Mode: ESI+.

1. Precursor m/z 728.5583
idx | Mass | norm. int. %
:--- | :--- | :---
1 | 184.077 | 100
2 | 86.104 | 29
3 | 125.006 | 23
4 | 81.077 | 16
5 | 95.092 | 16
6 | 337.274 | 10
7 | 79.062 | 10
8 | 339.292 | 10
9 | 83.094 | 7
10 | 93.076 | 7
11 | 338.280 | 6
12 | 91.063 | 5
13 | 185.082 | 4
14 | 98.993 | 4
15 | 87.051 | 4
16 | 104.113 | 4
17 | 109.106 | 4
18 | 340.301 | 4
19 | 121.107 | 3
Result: Best ion formula, uncertain: C41H79NO7P+. Class: Glycerophospholipids. Estimated probability 0.75. RT = 397 s.
Peak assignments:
- m/z 339.292 C21H39O3+
- m/z 337.274 C21H37O3+
- m/z 184.077 C12H10NO+

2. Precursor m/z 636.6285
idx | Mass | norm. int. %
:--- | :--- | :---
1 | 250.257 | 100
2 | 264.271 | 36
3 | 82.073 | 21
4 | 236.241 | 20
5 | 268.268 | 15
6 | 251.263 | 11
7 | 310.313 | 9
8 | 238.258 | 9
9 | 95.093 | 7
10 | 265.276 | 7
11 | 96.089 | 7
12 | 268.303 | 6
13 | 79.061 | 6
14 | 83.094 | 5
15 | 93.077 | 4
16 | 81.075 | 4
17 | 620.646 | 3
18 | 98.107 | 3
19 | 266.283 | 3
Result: Best ion formula, uncertain: C41H82NO3+. A better scan would help confirm this. Much of the strong signal is not assigned to this ion. RT = 430 s

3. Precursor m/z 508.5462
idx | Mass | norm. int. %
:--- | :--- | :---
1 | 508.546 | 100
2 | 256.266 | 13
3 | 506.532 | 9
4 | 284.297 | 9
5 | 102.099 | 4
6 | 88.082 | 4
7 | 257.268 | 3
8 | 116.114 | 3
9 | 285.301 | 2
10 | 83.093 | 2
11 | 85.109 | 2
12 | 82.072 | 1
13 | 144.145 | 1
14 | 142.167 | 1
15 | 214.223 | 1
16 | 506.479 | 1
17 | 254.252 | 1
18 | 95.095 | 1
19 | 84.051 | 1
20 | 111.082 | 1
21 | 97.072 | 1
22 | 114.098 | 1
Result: Likely formula C34H69NO ([M+H]+, ion C34H70NO+). RT = 423 s

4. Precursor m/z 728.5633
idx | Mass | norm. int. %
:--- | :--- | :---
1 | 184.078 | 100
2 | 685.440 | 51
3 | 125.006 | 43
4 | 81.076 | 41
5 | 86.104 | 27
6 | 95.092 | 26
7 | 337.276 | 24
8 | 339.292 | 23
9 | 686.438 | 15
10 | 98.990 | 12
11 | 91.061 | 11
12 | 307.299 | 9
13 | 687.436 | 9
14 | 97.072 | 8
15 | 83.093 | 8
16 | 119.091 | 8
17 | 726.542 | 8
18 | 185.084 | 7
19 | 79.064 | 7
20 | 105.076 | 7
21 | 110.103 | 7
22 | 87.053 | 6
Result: The ion is C41H79NO7P+. A better scan would help confirm this. Much of the strong signal is not assigned to this ion. RT = 429 s

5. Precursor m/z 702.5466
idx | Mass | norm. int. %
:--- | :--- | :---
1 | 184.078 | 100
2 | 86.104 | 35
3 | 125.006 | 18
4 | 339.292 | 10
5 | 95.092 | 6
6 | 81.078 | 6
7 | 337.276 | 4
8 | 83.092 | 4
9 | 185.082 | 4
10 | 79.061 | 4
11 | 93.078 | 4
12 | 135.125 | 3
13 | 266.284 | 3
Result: Likely formula C39H75NO9 ([M+H]+, ion C39H76NO9+). Estimated probability 0.85. RT = 374 s.
Peak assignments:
- m/z 339.292 C21H39O3+
- m/z 337.276 C21H37O3+
- m/z 184.078 C12H10NO+

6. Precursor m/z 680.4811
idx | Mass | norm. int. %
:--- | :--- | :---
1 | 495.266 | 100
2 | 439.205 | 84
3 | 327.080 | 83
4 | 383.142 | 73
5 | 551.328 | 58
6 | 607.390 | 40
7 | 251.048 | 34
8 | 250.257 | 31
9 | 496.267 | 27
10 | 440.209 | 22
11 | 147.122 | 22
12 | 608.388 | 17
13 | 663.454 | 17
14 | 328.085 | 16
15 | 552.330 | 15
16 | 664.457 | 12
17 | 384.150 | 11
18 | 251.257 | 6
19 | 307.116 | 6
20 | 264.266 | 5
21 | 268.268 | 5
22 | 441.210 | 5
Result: [M+NH4]+ of C42H63O4P; best candidate, uncertain: Tris(2,4-di-tert-butylphenyl)phosphate, CC(C)(C)c1ccc(OP(=O)(Oc2ccc(C(C)(C)C)cc2C(C)(C)C)Oc2ccc(C(C)(C)C)cc2C(C)(C)C)c(C(C)(C)C)c1. Class: Organic phosphoric acids and derivatives. Estimated probability 0.70. RT = 403 s.
Peak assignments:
- m/z 664.457 C41H63NO4P+
- m/z 663.454 C42H64O4P+
- m/z 608.388 C37H55NO4P+
- m/z 607.390 C38H56O4P+
- m/z 551.328 C34H48O4P+
- m/z 495.266 C30H40O4P+
- m/z 439.205 C26H32O4P+
- m/z 383.142 C22H24O4P+
Structure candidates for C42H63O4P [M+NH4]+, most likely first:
- Tris(2,4-di-tert-butylphenyl)phosphate, CC(C)(C)c1ccc(OP(=O)(Oc2ccc(C(C)(C)C)cc2C(C)(C)C)Oc2ccc(C(C)(C)C)cc2C(C)(C)C)c(C(C)(C)C)c1 0.70
- something else 0.30

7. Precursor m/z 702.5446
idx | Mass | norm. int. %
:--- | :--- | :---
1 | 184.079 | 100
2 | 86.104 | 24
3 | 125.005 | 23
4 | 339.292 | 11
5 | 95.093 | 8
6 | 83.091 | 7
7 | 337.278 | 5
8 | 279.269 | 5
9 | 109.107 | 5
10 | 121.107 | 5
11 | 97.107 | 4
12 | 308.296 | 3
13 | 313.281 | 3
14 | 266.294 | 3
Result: Best ion formula, uncertain: C39H77NO7P+. A better scan would help confirm this. Much of the strong signal is not assigned to this ion. RT = 397 s

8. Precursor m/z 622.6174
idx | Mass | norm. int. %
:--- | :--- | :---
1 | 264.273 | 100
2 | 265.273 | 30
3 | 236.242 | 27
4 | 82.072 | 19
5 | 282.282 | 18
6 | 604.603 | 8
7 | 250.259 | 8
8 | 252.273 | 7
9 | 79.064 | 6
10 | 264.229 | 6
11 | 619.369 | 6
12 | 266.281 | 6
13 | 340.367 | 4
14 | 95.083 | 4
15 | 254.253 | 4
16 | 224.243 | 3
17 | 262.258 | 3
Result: The ion is C40H80NO3+. A better scan would help confirm this. Much of the strong signal is not assigned to this ion. RT = 414 s

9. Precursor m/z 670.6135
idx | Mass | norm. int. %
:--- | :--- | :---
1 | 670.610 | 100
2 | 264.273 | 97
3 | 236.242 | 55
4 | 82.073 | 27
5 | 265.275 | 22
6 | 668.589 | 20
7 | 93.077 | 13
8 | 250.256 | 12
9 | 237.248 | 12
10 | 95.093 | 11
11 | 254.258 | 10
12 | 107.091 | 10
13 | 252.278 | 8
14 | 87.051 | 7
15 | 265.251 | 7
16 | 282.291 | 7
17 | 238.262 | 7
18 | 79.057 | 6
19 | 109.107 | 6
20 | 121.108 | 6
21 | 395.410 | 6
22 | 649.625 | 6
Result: The ion is C42H81NNaO3+. This ion alone may not settle the call. Much of the strong signal is not assigned to this ion. RT = 414 s

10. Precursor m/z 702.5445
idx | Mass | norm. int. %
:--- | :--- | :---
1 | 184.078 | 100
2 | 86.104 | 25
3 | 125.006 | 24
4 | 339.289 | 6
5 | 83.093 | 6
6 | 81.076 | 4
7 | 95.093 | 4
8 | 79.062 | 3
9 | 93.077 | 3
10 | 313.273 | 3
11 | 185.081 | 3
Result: Likely formula C39H75NO9 ([M+H]+, ion C39H76NO9+). A better scan would help confirm this. Estimated probability 0.80. RT = 377 s.
Peak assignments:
- m/z 339.289 C21H39O3+
- m/z 184.078 C12H10NO+

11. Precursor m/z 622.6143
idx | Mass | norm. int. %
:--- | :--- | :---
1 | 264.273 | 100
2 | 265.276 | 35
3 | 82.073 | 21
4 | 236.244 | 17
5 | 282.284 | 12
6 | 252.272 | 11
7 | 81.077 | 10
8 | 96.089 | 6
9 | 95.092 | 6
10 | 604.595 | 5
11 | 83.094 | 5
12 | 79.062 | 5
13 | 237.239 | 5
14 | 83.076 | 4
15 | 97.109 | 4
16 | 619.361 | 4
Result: The ion is C40H80NO3+. A better scan would help confirm this. Much of the strong signal is not assigned to this ion. RT = 413 s

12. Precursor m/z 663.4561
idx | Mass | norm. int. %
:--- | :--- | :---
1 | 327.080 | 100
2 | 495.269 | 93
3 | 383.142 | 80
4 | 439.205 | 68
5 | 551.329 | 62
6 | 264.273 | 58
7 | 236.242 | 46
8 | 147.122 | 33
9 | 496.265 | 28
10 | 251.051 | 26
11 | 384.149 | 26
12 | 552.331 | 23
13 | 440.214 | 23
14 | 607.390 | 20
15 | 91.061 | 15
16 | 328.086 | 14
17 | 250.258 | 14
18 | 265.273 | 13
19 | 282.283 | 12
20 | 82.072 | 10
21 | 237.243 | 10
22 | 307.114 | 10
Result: Likely formula C42H63O4P ([M+H]+, ion C42H64O4P+). Class: Organic phosphoric acids and derivatives. Estimated probability 0.81. RT = 407 s.
Peak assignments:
- m/z 607.390 C38H56O4P+
- m/z 551.329 C34H48O4P+
- m/z 495.269 C30H40O4P+
- m/z 439.205 C26H32O4P+
- m/z 383.142 C22H24O4P+
- m/z 307.114 C23H15O+
Structure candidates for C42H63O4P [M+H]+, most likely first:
- Tris(2,4-di-tert-butylphenyl)phosphate, CC(C)(C)c1ccc(OP(=O)(Oc2ccc(C(C)(C)C)cc2C(C)(C)C)Oc2ccc(C(C)(C)C)cc2C(C)(C)C)c(C(C)(C)C)c1 0.34
- something else 0.66

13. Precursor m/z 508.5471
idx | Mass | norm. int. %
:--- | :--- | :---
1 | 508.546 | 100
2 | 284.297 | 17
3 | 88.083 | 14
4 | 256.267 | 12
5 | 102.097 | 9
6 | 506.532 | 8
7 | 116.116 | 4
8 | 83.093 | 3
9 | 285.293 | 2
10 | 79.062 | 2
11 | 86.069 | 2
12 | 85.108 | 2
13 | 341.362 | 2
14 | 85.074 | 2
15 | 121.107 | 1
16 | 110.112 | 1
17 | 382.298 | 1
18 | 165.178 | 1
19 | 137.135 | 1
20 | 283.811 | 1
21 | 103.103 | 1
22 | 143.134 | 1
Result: Best ion formula, uncertain: C34H70NO+. A better scan would help confirm this. RT = 422 s

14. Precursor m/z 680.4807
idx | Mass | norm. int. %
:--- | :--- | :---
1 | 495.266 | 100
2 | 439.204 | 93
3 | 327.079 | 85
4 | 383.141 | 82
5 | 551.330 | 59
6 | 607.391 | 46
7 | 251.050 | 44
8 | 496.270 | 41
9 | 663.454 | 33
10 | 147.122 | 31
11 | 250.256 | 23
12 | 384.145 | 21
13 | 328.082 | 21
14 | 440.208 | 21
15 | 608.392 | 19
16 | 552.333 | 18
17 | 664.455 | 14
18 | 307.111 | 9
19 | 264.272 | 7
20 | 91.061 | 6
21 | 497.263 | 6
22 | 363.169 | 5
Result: Best ion formula, uncertain: C42H67NO4P+. Estimated probability 0.85. RT = 404 s.
Peak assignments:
- m/z 663.454 C42H64O4P+
- m/z 607.391 C38H56O4P+
- m/z 551.330 C34H48O4P+
- m/z 495.266 C30H40O4P+
- m/z 439.204 C26H32O4P+
- m/z 383.141 C22H24O4P+
- m/z 327.079 C18H16O4P+
- m/z 264.272 C18H34N+
- m/z 250.256 C17H32N+

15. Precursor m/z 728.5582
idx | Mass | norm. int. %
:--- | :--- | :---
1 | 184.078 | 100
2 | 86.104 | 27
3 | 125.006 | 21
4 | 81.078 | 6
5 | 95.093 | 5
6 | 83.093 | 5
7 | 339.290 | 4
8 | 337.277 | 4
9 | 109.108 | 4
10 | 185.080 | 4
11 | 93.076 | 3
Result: Best ion formula, uncertain: C41H79NO7P+. Class: Glycerophospholipids. Estimated probability 0.75. RT = 376 s.
Peak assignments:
- m/z 339.290 C21H39O3+
- m/z 184.078 C12H10NO+

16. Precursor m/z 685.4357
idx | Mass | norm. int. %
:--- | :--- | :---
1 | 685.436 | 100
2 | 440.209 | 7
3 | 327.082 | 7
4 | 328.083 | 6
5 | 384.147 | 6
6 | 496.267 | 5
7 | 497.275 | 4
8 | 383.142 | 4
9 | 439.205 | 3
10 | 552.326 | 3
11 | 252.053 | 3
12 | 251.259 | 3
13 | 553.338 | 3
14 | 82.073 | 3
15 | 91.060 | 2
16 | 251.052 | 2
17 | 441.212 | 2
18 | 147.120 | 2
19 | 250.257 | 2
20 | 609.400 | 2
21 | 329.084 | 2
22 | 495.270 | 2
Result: [M+Na]+ of C42H63O4P, probably Tris(2,4-di-tert-butylphenyl)phosphate, CC(C)(C)c1ccc(OP(=O)(Oc2ccc(C(C)(C)C)cc2C(C)(C)C)Oc2ccc(C(C)(C)C)cc2C(C)(C)C)c(C(C)(C)C)c1. RT = 404 s

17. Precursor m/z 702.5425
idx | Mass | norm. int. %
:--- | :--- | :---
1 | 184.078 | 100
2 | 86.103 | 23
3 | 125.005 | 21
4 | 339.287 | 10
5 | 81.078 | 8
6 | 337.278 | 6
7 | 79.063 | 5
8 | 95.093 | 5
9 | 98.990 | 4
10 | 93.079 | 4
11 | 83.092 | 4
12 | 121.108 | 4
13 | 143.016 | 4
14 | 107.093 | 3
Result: Likely formula C39H76NO7P ([M+H]+, ion C39H77NO7P+). Class: Glycerophospholipids. Estimated probability 0.96. RT = 393 s.
Peak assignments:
- m/z 184.078 C12H10NO+

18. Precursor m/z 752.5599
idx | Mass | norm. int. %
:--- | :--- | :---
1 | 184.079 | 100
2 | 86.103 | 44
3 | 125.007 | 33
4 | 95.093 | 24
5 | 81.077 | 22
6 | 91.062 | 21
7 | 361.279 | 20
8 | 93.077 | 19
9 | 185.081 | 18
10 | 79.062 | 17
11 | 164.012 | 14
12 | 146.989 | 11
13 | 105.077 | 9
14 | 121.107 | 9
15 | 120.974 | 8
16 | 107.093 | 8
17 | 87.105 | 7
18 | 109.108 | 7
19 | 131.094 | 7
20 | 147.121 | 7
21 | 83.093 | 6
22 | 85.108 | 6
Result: Best ion formula, uncertain: C43H79NO7P+. A better scan would help confirm this. Much of the strong signal is not assigned to this ion. RT = 421 s

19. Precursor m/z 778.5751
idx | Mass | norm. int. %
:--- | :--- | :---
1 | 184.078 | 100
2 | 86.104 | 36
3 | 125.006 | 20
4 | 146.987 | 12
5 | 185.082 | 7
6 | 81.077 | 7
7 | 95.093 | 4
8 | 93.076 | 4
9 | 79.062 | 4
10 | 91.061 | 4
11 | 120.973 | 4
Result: Best ion formula, uncertain: C45H81NO7P+. Much of the strong signal is not assigned to this ion. RT = 372 s

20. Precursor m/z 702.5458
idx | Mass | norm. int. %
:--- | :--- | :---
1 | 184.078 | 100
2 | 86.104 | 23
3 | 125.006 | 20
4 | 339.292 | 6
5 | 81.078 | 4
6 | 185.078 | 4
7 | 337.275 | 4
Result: Likely formula C39H75NO9 ([M+H]+, ion C39H76NO9+). A better scan would help confirm this. Estimated probability 0.72. RT = 369 s.
Peak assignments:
- m/z 339.292 C21H39O3+
- m/z 184.078 C12H10NO+

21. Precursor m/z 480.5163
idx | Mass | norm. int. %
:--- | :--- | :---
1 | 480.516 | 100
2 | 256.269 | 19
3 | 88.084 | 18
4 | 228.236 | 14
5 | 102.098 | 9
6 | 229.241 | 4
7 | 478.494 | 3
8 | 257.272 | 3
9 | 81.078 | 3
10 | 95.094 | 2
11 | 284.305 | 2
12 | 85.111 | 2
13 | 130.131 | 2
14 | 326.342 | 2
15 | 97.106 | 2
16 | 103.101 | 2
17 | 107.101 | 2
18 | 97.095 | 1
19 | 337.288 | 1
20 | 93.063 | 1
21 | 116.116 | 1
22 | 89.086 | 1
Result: Best ion formula, uncertain: C32H66NO+. This spectrum alone may not be enough to confirm it. RT = 397 s

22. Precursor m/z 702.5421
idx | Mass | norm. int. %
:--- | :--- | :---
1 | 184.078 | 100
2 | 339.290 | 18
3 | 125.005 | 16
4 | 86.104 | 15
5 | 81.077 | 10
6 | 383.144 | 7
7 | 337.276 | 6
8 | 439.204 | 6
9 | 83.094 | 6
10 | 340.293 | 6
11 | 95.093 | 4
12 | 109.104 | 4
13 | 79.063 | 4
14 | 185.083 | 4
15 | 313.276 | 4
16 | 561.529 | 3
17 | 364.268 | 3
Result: Likely formula C39H76NO7P ([M+H]+, ion C39H77NO7P+). Estimated probability 0.80. RT = 398 s.
Peak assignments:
- m/z 339.290 C21H39O3+
- m/z 337.276 C21H37O3+
- m/z 184.078 C12H10NO+

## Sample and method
Organism or sample type: Mus musculus
Acquired on: impact
This injection: treatment: Leishmania major infection; time: 8 weeks post-infection; material: ear tissue, lesion site or matched center; extract: organic (dichloromethane:methanol 3:1)
Data set: Leishmania major ear infection Apr 2017
Keywords: cutaneous leishmaniasis, ear
Accession: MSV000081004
